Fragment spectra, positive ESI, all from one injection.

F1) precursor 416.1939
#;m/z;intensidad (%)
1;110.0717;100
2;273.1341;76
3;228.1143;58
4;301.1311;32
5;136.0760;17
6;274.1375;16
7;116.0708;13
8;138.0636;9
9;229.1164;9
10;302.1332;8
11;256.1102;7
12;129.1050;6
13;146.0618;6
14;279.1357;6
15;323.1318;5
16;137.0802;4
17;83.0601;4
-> Tentative composition C20H26N5O5+. It comes off at 1.0 min.
Peak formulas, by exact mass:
m/z 301.1311 C15H17N4O3+ (loss of C5H9NO2)
m/z 279.1357 C14H19N2O4+ (loss of C6H7N3O)
m/z 273.1341 C14H17N4O2+ (loss of C6H9NO3)
m/z 228.1143 C13H14N3O+ (loss of C7H12N2O4)
m/z 136.0760 C8H10NO+
m/z 116.0708 C5H10NO2+
m/z 110.0717 C5H8N3+
m/z 83.0601 C4H7N2+
Structure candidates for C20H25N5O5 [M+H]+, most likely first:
NC(Cc1cnc[nH]1)C(=O)NC(Cc1ccc(O)cc1)C(=O)N1CCCC1C(=O)O (0.40)
NC(Cc1ccc(O)cc1)C(=O)NC(Cc1cnc[nH]1)C(=O)N1CCCC1C(=O)O (0.07)
other (0.53)

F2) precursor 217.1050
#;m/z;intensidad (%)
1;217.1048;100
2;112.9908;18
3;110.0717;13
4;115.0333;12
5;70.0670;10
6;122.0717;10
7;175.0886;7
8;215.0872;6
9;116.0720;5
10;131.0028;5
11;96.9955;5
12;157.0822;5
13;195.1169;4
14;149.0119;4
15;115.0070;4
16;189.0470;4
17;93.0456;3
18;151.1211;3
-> No formula scored well. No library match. It comes off at 1.1 min.

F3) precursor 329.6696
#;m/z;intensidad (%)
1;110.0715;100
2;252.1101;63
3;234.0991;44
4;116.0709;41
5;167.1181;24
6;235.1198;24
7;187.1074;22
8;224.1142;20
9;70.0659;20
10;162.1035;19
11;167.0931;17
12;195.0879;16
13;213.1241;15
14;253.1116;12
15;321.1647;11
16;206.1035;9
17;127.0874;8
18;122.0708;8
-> By mass alone: 127.0874 C6H11N2O+, 122.0708 C6H8N3+, 116.0709 C5H10NO2+, 110.0715 C5H8N3+, 70.0659 C4H8N+. No formula scored well. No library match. It comes off at 1.6 min.

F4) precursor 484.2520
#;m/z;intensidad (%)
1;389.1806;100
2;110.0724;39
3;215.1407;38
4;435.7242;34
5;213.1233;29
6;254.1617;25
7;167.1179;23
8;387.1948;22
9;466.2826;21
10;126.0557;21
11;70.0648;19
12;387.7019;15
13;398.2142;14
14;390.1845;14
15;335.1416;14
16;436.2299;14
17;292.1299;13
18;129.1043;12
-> By mass alone: 126.0557 C6H8NO2+, 70.0648 C4H8N+. No formula scored well. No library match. It comes off at 1.9 min.

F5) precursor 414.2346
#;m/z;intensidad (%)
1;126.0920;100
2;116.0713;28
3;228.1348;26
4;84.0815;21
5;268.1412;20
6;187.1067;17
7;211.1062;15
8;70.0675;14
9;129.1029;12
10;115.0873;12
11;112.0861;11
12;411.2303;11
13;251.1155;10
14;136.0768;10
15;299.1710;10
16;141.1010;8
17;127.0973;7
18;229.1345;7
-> Tentative composition C18H32N5O6+. It comes off at 1.9 min.
Peak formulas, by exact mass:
m/z 299.1710 C13H23N4O4+ (loss of C5H9NO2)
m/z 268.1412 C11H18N5O3+ (loss of C7H14O3)
m/z 251.1155 C11H15N4O3+ (loss of C7H17NO3)
m/z 228.1348 C10H18N3O3+ (loss of C8H14N2O3)
m/z 136.0768 C8H10NO+
m/z 129.1029 C6H13N2O+
m/z 126.0920 C7H12NO+
m/z 116.0713 C5H10NO2+
m/z 115.0873 C5H11N2O+
m/z 84.0815 C5H10N+

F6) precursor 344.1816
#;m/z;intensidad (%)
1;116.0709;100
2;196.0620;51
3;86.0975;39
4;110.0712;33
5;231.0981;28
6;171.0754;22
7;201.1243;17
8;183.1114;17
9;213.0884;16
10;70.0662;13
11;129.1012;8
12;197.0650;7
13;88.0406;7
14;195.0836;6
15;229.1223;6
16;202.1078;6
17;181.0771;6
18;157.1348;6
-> Tentatively Leu-Asp-Pro, CC(C)CC(N)C(=O)NC(CC(=O)O)C(=O)N1CCCC1C(=O)O or a related isomer (C15H25N3O6, [M+H]+). Class: Polypeptides. It comes off at 2.0 min.
Peak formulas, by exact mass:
m/z 231.0981 C9H15N2O5+ (loss of C6H11NO)
m/z 213.0884 C9H13N2O4+ (loss of C6H13NO2)
m/z 202.1078 C9H16NO4+ (loss of C6H10N2O2)
m/z 201.1243 C9H17N2O3+ (loss of C6H9NO3)
m/z 196.0620 C9H10NO4+ (loss of C6H16N2O2)
m/z 181.0771 C12H9N2+ (loss of C3H17NO6)
m/z 157.1348 C8H17N2O+ (loss of C7H9NO5)
m/z 116.0709 C5H10NO2+
m/z 110.0712 C5H8N3+
m/z 86.0975 C5H12N+
m/z 70.0662 C4H8N+
Structure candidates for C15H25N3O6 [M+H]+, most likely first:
Ile-Asp-Pro, CCC(C)C(N)C(=O)NC(CC(=O)O)C(=O)N1CCCC1C(=O)O (0.18)
Leu-Asp-Pro, CC(C)CC(N)C(=O)NC(CC(=O)O)C(=O)N1CCCC1C(=O)O (0.17)
other (0.65)

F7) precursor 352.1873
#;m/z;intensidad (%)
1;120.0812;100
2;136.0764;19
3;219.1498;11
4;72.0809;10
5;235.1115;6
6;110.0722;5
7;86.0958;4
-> Tentatively Phe-Ser-Val, CC(C)C(NC(=O)C(CO)NC(=O)C(N)Cc1ccccc1)C(=O)O or a related isomer (C17H25N3O5, [M+H]+). It comes off at 2.1 min.
Peak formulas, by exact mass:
m/z 219.1498 C13H19N2O+ (loss of C4H7NO4)
m/z 136.0764 C8H10NO+
m/z 120.0812 C8H10N+
m/z 110.0722 C5H8N3+
m/z 86.0958 C5H12N+
m/z 72.0809 C4H10N+

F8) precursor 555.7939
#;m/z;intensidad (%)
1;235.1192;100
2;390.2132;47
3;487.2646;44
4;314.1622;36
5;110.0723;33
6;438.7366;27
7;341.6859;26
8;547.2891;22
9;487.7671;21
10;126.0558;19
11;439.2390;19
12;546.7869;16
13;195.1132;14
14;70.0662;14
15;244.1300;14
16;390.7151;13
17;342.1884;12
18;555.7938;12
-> By mass alone: 126.0558 C6H8NO2+, 70.0662 C4H8N+. No formula scored well. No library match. It comes off at 2.2 min.

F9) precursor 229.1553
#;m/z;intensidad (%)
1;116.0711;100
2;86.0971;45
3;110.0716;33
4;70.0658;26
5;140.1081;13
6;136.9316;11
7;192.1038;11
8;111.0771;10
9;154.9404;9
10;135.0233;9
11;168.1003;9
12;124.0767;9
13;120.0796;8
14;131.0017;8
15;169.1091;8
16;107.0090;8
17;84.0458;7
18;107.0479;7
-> Ion C11H21N2O3+, likely [M+H]+ of C11H20N2O3; structure open. Class: Carboxylic acids and derivatives. It comes off at 2.3 min.
Peak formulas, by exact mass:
m/z 140.1081 C8H14NO+ (loss of C3H7NO2)
m/z 124.0767 C7H10NO+ (loss of C4H11NO2)
m/z 116.0711 C5H10NO2+ (loss of C6H11NO)
m/z 86.0971 C5H12N+ (loss of C6H9NO3)
m/z 70.0658 C4H8N+ (loss of C7H13NO3)
Structure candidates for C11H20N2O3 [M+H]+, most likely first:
Leucylproline, CC(C)CC(N)C(=O)N1CCCC1C(=O)O (0.09)
H-Ile-Pro-OH, CCC(C)C(N)C(=O)N1CCCC1C(=O)O (0.08)
other (0.83)

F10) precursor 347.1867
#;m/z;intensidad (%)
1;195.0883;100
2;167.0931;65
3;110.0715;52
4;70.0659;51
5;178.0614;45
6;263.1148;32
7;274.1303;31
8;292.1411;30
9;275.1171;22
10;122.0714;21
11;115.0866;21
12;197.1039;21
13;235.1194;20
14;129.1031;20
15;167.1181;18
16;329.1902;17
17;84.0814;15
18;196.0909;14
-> By mass alone: 129.1031 C6H13N2O+, 122.0714 C6H8N3+, 115.0866 C5H11N2O+, 110.0715 C5H8N3+, 84.0814 C5H10N+, 70.0659 C4H8N+. No formula scored well. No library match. It comes off at 2.4 min.

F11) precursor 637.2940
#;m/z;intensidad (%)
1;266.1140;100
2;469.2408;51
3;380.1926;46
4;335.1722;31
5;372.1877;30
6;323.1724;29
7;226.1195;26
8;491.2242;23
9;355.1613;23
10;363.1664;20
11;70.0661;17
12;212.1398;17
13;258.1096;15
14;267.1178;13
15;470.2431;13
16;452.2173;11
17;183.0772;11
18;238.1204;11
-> By mass alone: 70.0661 C4H8N+. Formula candidates: C26H45N4O14+ 0.09. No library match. It comes off at 2.4 min.

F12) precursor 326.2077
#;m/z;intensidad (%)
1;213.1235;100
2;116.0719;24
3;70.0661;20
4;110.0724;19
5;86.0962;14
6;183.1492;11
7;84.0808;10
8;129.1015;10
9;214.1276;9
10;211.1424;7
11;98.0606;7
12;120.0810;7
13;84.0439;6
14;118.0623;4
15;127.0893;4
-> Tentatively Ile-Pro-Pro, CCC(C)C(N)C(=O)N1CCCC1C(=O)N1CCCC1C(=O)O or a related isomer (C16H27N3O4, [M+H]+). Class: Polypeptides. It comes off at 2.5 min.
Peak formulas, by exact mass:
m/z 213.1235 C10H17N2O3+ (loss of C6H11NO)
m/z 183.1492 C10H19N2O+ (loss of C6H9NO3)
m/z 120.0810 C8H10N+
m/z 118.0623 C3H8N3O2+
m/z 116.0719 C5H10NO2+
m/z 110.0724 C5H8N3+
m/z 98.0606 C5H8NO+
m/z 86.0962 C5H12N+
m/z 84.0808 C5H10N+
m/z 84.0439 C4H6NO+
m/z 70.0661 C4H8N+
Structure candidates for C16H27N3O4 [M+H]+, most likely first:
Ile-Pro-Pro, CCC(C)C(N)C(=O)N1CCCC1C(=O)N1CCCC1C(=O)O (0.34)
Leu-Pro-Pro, CC(C)CC(N)C(=O)N1CCCC1C(=O)N1CCCC1C(=O)O (0.30)
other (0.36)

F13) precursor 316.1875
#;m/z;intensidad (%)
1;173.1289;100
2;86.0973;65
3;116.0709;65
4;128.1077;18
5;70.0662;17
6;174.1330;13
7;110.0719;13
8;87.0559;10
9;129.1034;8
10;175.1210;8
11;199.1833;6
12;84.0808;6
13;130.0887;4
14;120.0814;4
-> Ion C14H26N3O5+, likely [M+H]+ of C14H25N3O5; structure open. Class: Carboxylic acids and derivatives. It comes off at 2.6 min.
Peak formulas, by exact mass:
m/z 173.1289 C8H17N2O2+ (loss of C6H9NO3)
m/z 129.1034 C6H13N2O+ (loss of C8H13NO4)
m/z 128.1077 C7H14NO+ (loss of C7H12N2O4)
m/z 120.0814 C8H10N+ (loss of C6H16N2O5)
m/z 116.0709 C5H10NO2+
m/z 110.0719 C5H8N3+
m/z 87.0559 C3H7N2O+
m/z 86.0973 C5H12N+
m/z 84.0808 C5H10N+
m/z 70.0662 C4H8N+
Structure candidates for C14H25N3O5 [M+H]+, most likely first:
Ser-Ile-Pro, CCC(C)C(NC(=O)C(N)CO)C(=O)N1CCCC1C(=O)O (0.22)
Ser-Leu-Pro, CC(C)CC(NC(=O)C(N)CO)C(=O)N1CCCC1C(=O)O (0.17)
other (0.61)

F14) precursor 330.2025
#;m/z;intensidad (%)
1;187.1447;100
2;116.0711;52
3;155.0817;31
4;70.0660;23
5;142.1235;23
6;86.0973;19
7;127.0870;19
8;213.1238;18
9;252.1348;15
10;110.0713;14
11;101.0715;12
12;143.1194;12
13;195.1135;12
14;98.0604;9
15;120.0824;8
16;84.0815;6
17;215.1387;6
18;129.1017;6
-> Ion C15H28N3O5+, likely [M+H]+ of C15H27N3O5; structure open. Class: Carboxylic acids and derivatives. It comes off at 2.7 min.
Peak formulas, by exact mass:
m/z 252.1348 C12H18N3O3+ (loss of C3H10O2)
m/z 215.1387 C10H19N2O3+ (loss of C5H9NO2)
m/z 213.1238 C10H17N2O3+ (loss of C5H11NO2)
m/z 195.1135 C10H15N2O2+ (loss of C5H13NO3)
m/z 187.1447 C9H19N2O2+ (loss of C6H9NO3)
m/z 155.0817 C7H11N2O2+ (loss of C8H17NO3)
m/z 142.1235 C8H16NO+ (loss of C7H12N2O4)
m/z 129.1017 C6H13N2O+
m/z 127.0870 C6H11N2O+
m/z 116.0711 C5H10NO2+
m/z 110.0713 C5H8N3+
m/z 101.0715 C4H9N2O+
m/z 98.0604 C5H8NO+
m/z 86.0973 C5H12N+
m/z 84.0815 C5H10N+
m/z 70.0660 C4H8N+
Structure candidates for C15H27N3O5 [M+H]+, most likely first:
Ile-Thr-Pro, CCC(C)C(N)C(=O)NC(C(=O)N1CCCC1C(=O)O)C(C)O (0.16)
Thr-Ile-Pro, CCC(C)C(NC(=O)C(N)C(C)O)C(=O)N1CCCC1C(=O)O (0.15)
Leu-Thr-Pro, CC(C)CC(N)C(=O)NC(C(=O)N1CCCC1C(=O)O)C(C)O (0.09)
Thr-Leu-Pro, CC(C)CC(NC(=O)C(N)C(C)O)C(=O)N1CCCC1C(=O)O (0.08)
other (0.52)

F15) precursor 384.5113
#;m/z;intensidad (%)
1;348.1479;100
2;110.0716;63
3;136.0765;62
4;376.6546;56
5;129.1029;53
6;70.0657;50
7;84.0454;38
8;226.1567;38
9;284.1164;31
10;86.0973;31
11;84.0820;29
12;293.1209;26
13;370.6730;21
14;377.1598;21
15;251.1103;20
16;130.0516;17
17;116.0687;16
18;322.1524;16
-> By mass alone: 136.0765 C8H10NO+, 129.1029 C6H13N2O+, 86.0973 C5H12N+, 84.0454 C4H6NO+, 70.0657 C4H8N+. No formula scored well. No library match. It comes off at 2.7 min.

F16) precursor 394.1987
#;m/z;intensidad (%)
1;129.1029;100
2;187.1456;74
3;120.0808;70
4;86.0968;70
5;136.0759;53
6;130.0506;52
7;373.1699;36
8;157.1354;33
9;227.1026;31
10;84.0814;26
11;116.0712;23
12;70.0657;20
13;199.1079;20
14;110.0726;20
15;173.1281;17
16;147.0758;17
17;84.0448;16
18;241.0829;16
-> By mass alone: 130.0506 C5H8NO3+, 129.1029 C6H13N2O+, 120.0808 C8H10N+, 116.0712 C5H10NO2+, 86.0968 C5H12N+, 84.0814 C5H10N+, 84.0448 C4H6NO+, 70.0657 C4H8N+. No formula scored well. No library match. It comes off at 2.9 min.

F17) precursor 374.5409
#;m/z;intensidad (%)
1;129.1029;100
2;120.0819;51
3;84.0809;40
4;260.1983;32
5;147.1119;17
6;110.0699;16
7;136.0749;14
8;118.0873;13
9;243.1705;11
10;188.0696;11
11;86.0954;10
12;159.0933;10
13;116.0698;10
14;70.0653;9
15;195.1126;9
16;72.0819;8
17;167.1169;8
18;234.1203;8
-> By mass alone: 129.1029 C6H13N2O+, 120.0819 C8H10N+, 118.0873 C5H12NO2+, 84.0809 C5H10N+, 72.0819 C4H10N+, 70.0653 C4H8N+. No formula scored well. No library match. It comes off at 2.9 min.

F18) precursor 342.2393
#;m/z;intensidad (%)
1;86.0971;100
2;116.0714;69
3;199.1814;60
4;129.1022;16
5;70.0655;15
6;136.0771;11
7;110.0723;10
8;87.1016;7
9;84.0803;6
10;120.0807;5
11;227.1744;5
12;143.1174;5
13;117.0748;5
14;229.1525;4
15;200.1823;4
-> Tentatively Ile-Ile-Pro, CCC(C)C(N)C(=O)NC(C(=O)N1CCCC1C(=O)O)C(C)CC or a related isomer (C17H31N3O4, [M+H]+). Class: Carboxylic acids and derivatives. It comes off at 3.0 min.
Peak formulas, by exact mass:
m/z 199.1814 C11H23N2O+ (loss of C6H9NO3)
m/z 143.1174 C7H15N2O+ (loss of C10H17NO3)
m/z 136.0771 C8H10NO+
m/z 129.1022 C6H13N2O+
m/z 120.0807 C8H10N+
m/z 116.0714 C5H10NO2+
m/z 110.0723 C5H8N3+
m/z 86.0971 C5H12N+
m/z 84.0803 C5H10N+
m/z 70.0655 C4H8N+
Structure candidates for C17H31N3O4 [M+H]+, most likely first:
Ile-Ile-Pro, CCC(C)C(N)C(=O)NC(C(=O)N1CCCC1C(=O)O)C(C)CC (0.24)
Ile-Leu-Pro, CCC(C)C(N)C(=O)NC(CC(C)C)C(=O)N1CCCC1C(=O)O (0.08)
Leu-Ile-Pro, CCC(C)C(NC(=O)C(N)CC(C)C)C(=O)N1CCCC1C(=O)O (0.05)
Leu-Leu-Pro, CC(C)CC(N)C(=O)NC(CC(C)C)C(=O)N1CCCC1C(=O)O (0.05)
other (0.58)

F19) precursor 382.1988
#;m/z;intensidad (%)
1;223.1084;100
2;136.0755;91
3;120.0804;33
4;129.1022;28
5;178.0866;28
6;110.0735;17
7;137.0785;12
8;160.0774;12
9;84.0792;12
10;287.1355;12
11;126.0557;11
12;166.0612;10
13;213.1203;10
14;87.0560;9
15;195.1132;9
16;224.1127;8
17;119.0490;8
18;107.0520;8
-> Ion C18H28N3O6+, likely [M+H]+ of C18H27N3O6; structure open. It comes off at 3.0 min.
Peak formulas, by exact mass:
m/z 223.1084 C11H15N2O3+ (loss of C7H13NO3)
m/z 195.1132 C10H15N2O2+ (loss of C8H13NO4)
m/z 178.0866 C10H12NO2+
m/z 166.0612 C7H8N3O2+
m/z 136.0755 C8H10NO+
m/z 129.1022 C6H13N2O+
m/z 126.0557 C6H8NO2+
m/z 120.0804 C8H10N+
m/z 119.0490 C8H7O+
m/z 87.0560 C3H7N2O+
Structure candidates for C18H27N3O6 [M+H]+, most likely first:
Ser-Tyr-Leu, CC(C)CC(NC(=O)C(Cc1ccc(O)cc1)NC(=O)C(N)CO)C(=O)O (0.08)
Ser-Tyr-Ile, CCC(C)C(NC(=O)C(Cc1ccc(O)cc1)NC(=O)C(N)CO)C(=O)O (0.07)
Tyr-Ser-Leu, CC(C)CC(NC(=O)C(CO)NC(=O)C(N)Cc1ccc(O)cc1)C(=O)O (0.03)
other (0.82)

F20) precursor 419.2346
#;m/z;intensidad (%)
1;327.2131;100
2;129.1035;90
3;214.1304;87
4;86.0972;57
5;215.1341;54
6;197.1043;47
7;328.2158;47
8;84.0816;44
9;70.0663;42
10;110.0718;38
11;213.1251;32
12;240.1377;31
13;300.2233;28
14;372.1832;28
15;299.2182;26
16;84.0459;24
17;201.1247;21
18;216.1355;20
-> By mass alone: 129.1035 C6H13N2O+, 86.0972 C5H12N+, 84.0816 C5H10N+. No formula scored well. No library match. It comes off at 3.0 min.

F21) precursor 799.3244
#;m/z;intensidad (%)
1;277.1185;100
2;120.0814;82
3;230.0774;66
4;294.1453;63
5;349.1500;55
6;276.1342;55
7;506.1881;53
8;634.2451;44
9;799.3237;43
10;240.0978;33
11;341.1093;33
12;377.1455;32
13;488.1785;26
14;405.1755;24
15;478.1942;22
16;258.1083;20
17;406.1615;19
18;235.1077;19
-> Tentative composition C40H47N8O8S+. It comes off at 3.5 min.
Peak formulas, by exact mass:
m/z 799.3237 precursor
m/z 276.1342 C14H18N3O3+
m/z 258.1083 C10H16N3O5+
m/z 240.0978 C10H14N3O4+
m/z 235.1077 C12H15N2O3+
m/z 230.0774 C8H12N3O5+
m/z 120.0814 C8H10N+

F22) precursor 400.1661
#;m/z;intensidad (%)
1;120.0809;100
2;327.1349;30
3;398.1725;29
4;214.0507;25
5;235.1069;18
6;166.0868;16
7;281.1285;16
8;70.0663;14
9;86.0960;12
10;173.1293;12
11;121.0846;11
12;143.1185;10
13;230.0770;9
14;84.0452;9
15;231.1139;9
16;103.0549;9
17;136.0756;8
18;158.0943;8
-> By mass alone: 143.1185 C7H15N2O+, 120.0809 C8H10N+, 103.0549 C8H7+, 86.0960 C5H12N+, 84.0452 C4H6NO+. No formula scored well. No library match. It comes off at 3.5 min.

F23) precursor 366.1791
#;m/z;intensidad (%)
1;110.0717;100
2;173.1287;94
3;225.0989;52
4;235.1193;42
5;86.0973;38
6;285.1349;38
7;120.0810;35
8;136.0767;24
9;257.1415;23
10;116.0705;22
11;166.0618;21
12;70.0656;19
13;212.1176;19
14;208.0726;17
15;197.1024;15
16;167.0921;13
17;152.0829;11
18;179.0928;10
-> By mass alone: 136.0767 C8H10NO+, 120.0810 C8H10N+, 116.0705 C5H10NO2+, 86.0973 C5H12N+, 70.0656 C4H8N+. No formula scored well. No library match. It comes off at 3.5 min.

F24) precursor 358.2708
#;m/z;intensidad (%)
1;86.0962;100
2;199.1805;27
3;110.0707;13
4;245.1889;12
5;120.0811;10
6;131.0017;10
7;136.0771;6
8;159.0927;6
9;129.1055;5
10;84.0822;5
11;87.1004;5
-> Tentatively Leu-Leu-Ile, CCC(C)C(NC(=O)C(CC(C)C)NC(=O)C(N)CC(C)C)C(=O)O or a related isomer (C18H35N3O4, [M+H]+). It comes off at 3.6 min.
Peak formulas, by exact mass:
m/z 245.1889 C15H23N3+•
m/z 199.1805 C11H23N2O+ (loss of C7H13NO3)
m/z 159.0927 C10H11N2+ (loss of C8H25NO4)
m/z 120.0811 C8H10N+
m/z 110.0707 C5H8N3+
m/z 86.0962 C5H12N+
Structure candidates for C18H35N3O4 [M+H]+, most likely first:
Leu-leu-leu, CC(C)CC(N)C(=O)NC(CC(C)C)C(=O)NC(CC(C)C)C(=O)O (0.13)
Leu-Leu-Ile, CCC(C)C(NC(=O)C(CC(C)C)NC(=O)C(N)CC(C)C)C(=O)O (0.04)
Ile-Ile-Ile, CCC(C)C(N)C(=O)NC(C(=O)NC(C(=O)O)C(C)CC)C(C)CC (0.03)
other (0.80)

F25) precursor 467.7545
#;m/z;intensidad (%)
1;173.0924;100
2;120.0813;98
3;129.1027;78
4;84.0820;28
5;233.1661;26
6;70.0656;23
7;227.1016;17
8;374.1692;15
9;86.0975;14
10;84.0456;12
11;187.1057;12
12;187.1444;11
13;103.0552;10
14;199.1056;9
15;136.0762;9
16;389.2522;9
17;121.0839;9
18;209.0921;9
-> By mass alone: 173.0924 C7H13N2O3+, 136.0762 C8H10NO+, 129.1027 C6H13N2O+, 120.0813 C8H10N+, 103.0552 C8H7+, 86.0975 C5H12N+, 70.0656 C4H8N+. No formula scored well. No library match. It comes off at 3.6 min.

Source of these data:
Organism: Homo sapiens
MS platform: maXis
Study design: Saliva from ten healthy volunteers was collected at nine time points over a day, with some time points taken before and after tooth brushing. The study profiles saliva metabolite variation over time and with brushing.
Sample: time: time point 1; extract: methanol; treatment: before tooth brushing; material: saliva
Dataset: SEED - Saliva Metabolomics
